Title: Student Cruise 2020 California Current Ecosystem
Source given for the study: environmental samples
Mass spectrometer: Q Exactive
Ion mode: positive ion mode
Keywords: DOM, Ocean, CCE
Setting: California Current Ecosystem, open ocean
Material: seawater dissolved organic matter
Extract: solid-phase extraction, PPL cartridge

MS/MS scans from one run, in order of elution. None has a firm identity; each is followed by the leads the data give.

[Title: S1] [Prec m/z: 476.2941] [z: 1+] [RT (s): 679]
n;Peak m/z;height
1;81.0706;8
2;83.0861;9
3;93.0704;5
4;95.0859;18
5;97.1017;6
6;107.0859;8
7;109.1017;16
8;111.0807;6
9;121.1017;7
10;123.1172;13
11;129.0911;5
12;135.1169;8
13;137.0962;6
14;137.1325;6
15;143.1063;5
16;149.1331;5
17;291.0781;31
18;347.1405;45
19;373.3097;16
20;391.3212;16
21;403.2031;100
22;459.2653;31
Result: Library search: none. No confident formula. By mass alone: 143.1063 C8H15O2+, 137.1325 C10H17+, 111.0807 C7H11O+, 109.1017 C8H13+, 107.0859 C8H11+, 97.1017 C7H13+, 95.0859 C7H11+.

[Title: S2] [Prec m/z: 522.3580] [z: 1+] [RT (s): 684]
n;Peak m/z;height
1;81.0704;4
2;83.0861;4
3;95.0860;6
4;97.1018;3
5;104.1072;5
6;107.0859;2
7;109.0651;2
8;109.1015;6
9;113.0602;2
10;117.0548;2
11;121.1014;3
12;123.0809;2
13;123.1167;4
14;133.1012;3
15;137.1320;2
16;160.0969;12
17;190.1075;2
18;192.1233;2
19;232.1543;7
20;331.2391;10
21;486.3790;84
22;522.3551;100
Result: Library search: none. No confident formula. By mass alone: 160.0969 C7H14NO3+, 109.1015 C8H13+, 104.1072 C5H14NO+, 95.0860 C7H11+.

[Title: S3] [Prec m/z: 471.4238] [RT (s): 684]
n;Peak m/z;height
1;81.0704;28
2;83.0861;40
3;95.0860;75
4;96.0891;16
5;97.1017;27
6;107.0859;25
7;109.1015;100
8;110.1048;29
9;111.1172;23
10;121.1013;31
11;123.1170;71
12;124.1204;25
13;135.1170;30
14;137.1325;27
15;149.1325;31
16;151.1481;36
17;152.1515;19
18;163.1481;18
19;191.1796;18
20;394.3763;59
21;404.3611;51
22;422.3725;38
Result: Ion C28H56NO4+, likely [M+NH4]+ of C28H52O4; structure open. What was isolated is the M+1 isotope of that ion.

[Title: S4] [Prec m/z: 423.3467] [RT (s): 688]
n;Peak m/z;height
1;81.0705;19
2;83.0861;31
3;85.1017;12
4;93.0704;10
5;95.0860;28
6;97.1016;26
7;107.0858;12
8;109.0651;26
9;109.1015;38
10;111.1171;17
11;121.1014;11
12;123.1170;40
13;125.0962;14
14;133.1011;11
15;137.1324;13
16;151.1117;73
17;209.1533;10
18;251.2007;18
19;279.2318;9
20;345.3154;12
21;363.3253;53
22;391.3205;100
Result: Ion C26H47O4+, likely [M+H]+ of C26H46O4; structure open.

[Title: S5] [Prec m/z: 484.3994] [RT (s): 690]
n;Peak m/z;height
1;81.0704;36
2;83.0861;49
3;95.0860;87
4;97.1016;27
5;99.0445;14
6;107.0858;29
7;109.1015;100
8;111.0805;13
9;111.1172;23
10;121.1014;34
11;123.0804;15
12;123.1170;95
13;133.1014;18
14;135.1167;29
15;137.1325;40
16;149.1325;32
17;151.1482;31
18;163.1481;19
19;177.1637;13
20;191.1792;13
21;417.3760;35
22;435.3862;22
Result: Tentative composition C28H54NO5+.

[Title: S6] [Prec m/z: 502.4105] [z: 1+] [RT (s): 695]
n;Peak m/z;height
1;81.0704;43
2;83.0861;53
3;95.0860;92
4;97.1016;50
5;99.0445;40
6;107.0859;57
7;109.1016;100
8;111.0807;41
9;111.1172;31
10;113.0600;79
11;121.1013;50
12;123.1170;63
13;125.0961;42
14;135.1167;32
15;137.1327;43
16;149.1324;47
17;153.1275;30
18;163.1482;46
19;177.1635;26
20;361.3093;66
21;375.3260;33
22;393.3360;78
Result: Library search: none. Candidate ion formulas, none certain: C28H56NO6+ (score 0.43, explains 85%). By mass alone: 163.1482 C12H19+, 149.1324 C11H17+, 137.1327 C10H17+, 113.0600 C6H9O2+, 109.1016 C8H13+, 107.0859 C8H11+, 97.1016 C7H13+, 95.0860 C7H11+.

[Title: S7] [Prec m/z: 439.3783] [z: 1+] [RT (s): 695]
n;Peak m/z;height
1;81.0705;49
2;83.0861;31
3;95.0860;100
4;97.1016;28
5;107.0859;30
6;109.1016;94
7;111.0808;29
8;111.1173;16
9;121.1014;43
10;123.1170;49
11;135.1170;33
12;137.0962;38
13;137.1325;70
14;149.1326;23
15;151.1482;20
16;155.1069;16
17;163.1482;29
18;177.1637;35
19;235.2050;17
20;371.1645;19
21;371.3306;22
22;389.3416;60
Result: Ion C27H51O4+, likely [M+H]+ of C27H50O4; structure open.

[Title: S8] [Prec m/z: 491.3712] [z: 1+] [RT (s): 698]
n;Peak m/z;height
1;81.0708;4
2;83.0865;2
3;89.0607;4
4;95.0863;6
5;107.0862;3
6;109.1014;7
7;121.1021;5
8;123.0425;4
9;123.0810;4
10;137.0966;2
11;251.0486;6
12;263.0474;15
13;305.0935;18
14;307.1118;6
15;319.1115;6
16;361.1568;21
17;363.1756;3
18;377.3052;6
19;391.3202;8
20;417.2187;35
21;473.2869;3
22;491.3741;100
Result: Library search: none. No confident formula. By mass alone: 109.1014 C8H13+.

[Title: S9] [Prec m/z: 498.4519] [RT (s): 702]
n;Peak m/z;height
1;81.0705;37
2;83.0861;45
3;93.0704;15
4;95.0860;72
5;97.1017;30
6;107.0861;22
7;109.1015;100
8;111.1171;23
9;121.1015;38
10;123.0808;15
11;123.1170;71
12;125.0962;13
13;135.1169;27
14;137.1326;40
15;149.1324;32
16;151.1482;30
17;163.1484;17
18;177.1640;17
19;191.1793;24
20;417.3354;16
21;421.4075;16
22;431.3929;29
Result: Tentative composition C30H60NO4+.

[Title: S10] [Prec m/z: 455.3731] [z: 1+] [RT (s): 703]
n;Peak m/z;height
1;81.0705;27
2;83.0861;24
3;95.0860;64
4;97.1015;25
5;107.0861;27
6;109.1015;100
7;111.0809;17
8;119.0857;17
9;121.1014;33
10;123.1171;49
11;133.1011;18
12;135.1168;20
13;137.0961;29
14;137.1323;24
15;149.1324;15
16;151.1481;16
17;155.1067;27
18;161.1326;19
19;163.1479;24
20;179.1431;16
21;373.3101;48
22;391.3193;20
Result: Peaks explained: 373.3101 C25H41O2+, 109.1015 C8H13+, 107.0861 C8H11+, 95.0860 C7H11+. Ion C27H51O5+, likely [M+H]+ of C27H50O5; structure open.

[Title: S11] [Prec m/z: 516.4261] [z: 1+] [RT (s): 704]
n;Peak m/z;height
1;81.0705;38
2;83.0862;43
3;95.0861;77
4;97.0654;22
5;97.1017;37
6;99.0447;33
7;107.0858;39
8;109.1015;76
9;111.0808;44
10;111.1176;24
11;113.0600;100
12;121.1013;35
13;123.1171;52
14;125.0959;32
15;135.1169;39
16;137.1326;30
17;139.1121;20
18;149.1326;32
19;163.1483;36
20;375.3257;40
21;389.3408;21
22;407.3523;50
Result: Tentative composition C29H58NO6+. Another ion of the same compound would help confirm this.

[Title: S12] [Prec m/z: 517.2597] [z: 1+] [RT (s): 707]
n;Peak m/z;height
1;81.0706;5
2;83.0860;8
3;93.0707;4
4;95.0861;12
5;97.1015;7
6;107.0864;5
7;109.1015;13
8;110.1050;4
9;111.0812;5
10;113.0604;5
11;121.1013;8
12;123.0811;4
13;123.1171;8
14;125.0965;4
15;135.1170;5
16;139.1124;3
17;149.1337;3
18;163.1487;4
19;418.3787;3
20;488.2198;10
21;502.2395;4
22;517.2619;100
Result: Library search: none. No confident formula. By mass alone: 163.1487 C12H19+, 109.1015 C8H13+, 97.1015 C7H13+, 83.0860 C6H11+.

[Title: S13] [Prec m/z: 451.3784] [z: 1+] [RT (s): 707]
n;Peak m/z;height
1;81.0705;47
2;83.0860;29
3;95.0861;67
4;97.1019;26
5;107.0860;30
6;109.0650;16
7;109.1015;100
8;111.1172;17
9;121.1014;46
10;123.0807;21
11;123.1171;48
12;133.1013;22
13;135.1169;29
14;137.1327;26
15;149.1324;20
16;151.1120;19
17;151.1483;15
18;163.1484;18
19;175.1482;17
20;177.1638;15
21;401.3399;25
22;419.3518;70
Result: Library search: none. No confident formula. Mass differences fit CH4O to 419.3518. By mass alone: 163.1484 C12H19+, 151.1120 C10H15O+, 149.1324 C11H17+, 137.1327 C10H17+, 111.1172 C8H15+, 109.1015 C8H13+, 107.0860 C8H11+, 83.0860 C6H11+.

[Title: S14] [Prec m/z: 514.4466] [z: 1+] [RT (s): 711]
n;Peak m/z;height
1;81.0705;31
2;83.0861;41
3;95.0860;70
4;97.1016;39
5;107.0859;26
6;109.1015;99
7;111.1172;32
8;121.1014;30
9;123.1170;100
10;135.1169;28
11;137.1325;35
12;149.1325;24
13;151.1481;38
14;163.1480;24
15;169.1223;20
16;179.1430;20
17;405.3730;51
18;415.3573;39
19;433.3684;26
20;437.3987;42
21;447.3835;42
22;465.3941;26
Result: Ion C30H60NO5+, likely [M+NH4]+ of C30H56O5; structure open. A better scan would help confirm this.

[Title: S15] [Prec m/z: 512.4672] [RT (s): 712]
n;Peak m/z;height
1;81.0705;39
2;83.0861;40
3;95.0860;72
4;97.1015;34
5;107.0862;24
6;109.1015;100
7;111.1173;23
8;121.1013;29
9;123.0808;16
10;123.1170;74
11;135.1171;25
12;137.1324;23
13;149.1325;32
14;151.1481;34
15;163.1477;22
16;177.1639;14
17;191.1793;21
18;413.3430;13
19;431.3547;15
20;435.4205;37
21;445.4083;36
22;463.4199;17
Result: Tentative composition C31H62NO4+.

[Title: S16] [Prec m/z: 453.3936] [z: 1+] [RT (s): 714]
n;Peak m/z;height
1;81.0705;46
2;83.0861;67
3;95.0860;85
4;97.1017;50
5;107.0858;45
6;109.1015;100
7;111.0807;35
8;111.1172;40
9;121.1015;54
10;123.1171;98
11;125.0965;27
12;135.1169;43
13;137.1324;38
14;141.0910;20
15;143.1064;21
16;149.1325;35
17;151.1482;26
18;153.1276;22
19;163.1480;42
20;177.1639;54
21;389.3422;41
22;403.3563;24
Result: Main product ions: 177.1639 C13H21+, 109.1015 C8H13+, 95.0860 C7H11+, 83.0861 C6H11+. Ion C28H53O4+, likely [M+H]+ of C28H52O4; structure open.

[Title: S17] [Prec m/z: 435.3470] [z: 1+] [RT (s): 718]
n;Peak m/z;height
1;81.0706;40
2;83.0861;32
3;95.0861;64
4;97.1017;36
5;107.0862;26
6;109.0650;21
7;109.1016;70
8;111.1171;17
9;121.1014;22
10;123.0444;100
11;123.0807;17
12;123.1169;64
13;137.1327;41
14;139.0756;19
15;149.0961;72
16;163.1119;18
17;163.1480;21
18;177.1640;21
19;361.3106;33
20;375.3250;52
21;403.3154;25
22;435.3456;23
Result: Tentative composition C27H47O4+.

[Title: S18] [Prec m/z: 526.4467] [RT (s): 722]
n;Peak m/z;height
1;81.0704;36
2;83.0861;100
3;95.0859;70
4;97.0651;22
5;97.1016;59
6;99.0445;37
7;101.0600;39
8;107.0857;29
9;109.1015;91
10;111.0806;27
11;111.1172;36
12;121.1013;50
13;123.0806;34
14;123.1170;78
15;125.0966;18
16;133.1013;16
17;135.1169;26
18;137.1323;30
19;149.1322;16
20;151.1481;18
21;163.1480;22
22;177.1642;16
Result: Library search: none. No confident formula. By mass alone: 137.1323 C10H17+, 111.1172 C8H15+, 109.1015 C8H13+, 107.0857 C8H11+, 101.0600 C5H9O2+, 99.0445 C5H7O2+, 97.1016 C7H13+, 95.0859 C7H11+.

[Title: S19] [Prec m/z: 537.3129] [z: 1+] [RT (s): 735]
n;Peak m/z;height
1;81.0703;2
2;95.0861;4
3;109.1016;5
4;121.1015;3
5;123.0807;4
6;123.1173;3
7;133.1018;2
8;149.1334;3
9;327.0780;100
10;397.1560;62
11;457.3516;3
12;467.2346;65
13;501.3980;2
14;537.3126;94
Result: Ion C33H46O4P+, likely [M+H]+ of C33H45O4P; structure open.
Structure candidates for C33H45O4P [M+H]+, most likely first: tris[4-(2-methylbutan-2-yl)phenyl] phosphate, CCC(C)(C)c1ccc(OP(=O)(Oc2ccc(C(C)(C)CC)cc2)Oc2ccc(C(C)(C)CC)cc2)cc1 (0.49); tris[2-(2-methylbutan-2-yl)phenyl] phosphate, CCC(C)(C)c1ccccc1OP(=O)(Oc1ccccc1C(C)(C)CC)Oc1ccccc1C(C)(C)CC (0.03); tris(4-pentan-3-ylphenyl) phosphate, CCC(CC)c1ccc(OP(=O)(Oc2ccc(C(CC)CC)cc2)Oc2ccc(C(CC)CC)cc2)cc1 (0.03); something else (0.45)

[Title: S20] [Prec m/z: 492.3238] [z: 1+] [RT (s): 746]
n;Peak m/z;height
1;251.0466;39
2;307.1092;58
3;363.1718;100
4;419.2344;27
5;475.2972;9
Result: [M+NH4]+ of C28H43O4P; best candidate, uncertain: bis(2,4-ditert-butylphenyl) hydrogen phosphate, CC(C)(C)c1ccc(OP(=O)(O)Oc2ccc(C(C)(C)C)cc2C(C)(C)C)c(C(C)(C)C)c1. Class: Organic phosphoric acids and derivatives.
Structure candidates for C28H43O4P [M+NH4]+, most likely first: bis(2,4-ditert-butylphenyl) hydrogen phosphate, CC(C)(C)c1ccc(OP(=O)(O)Oc2ccc(C(C)(C)C)cc2C(C)(C)C)c(C(C)(C)C)c1 (0.64); bis(2,6-ditert-butylphenyl) hydrogen phosphate, CC(C)(C)c1cccc(C(C)(C)C)c1OP(=O)(O)Oc1c(C(C)(C)C)cccc1C(C)(C)C (0.04); bis(3,5-ditert-butylphenyl) hydrogen phosphate, CC(C)(C)c1cc(OP(=O)(O)Oc2cc(C(C)(C)C)cc(C(C)(C)C)c2)cc(C(C)(C)C)c1 (0.03); something else (0.29)

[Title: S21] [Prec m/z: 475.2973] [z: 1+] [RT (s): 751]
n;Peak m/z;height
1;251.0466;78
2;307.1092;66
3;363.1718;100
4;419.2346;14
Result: Peaks explained: 363.1718 C20H28O4P+, 251.0466 C12H12O4P+. [M+H]+ of C28H43O4P; best candidate, uncertain: bis(2,4-ditert-butylphenyl) hydrogen phosphate, CC(C)(C)c1ccc(OP(=O)(O)Oc2ccc(C(C)(C)C)cc2C(C)(C)C)c(C(C)(C)C)c1. Class: Organic phosphoric acids and derivatives.
Structure candidates for C28H43O4P [M+H]+, most likely first: bis(2,4-ditert-butylphenyl) hydrogen phosphate, CC(C)(C)c1ccc(OP(=O)(O)Oc2ccc(C(C)(C)C)cc2C(C)(C)C)c(C(C)(C)C)c1 (0.59); something else (0.41)

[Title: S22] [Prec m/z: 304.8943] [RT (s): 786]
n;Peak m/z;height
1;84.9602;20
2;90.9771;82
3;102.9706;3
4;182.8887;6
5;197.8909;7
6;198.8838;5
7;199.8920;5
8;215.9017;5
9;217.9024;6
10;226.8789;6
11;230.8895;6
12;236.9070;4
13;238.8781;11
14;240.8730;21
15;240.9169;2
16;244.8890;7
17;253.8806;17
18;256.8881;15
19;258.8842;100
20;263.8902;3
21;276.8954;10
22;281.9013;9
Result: Likely inorganic or metal-containing ion.
